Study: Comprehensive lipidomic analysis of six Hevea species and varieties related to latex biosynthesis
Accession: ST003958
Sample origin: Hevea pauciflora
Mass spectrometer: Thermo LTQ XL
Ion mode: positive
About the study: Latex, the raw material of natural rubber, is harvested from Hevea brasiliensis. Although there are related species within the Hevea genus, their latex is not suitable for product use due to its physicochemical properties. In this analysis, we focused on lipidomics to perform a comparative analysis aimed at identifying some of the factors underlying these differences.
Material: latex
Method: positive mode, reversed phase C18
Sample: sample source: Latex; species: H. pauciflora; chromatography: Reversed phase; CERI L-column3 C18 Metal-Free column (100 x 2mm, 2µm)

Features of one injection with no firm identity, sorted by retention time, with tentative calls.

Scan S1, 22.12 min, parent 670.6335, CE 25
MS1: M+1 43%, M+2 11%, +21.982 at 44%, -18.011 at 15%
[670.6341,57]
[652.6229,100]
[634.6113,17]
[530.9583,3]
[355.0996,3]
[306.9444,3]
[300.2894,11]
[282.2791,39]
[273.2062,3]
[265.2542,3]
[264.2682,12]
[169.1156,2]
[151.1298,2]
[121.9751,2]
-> The ion is C41H84NO5+.

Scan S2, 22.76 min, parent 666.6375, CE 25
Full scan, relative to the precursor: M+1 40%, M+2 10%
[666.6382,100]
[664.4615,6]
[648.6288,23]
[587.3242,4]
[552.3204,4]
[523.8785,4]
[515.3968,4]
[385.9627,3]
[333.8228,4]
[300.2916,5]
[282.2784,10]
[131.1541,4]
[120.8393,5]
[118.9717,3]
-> The ion is C42H84NO4+.

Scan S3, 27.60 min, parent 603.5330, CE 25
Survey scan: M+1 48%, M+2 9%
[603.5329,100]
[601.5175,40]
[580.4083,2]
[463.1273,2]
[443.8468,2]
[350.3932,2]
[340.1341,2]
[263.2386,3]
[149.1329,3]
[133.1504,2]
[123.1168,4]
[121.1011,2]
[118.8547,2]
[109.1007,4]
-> Best ion formula, uncertain: C39H71O4+. A better scan would help confirm this.

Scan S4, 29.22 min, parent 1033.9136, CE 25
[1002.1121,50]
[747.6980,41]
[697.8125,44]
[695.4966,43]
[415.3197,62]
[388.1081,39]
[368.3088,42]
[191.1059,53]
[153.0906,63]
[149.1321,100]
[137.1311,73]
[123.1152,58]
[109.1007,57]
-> Best ion formula, uncertain: C68H121O6+.
Annotated peaks: 109.1007 = C8H13+ | 137.1311 = C10H17+ | 149.1321 = C11H17+ | 153.0906 = C9H13O2+ | 191.1059 = C12H15O2+ | 415.3197 = C27H43O3+ | 747.6980 = C52H91O2+
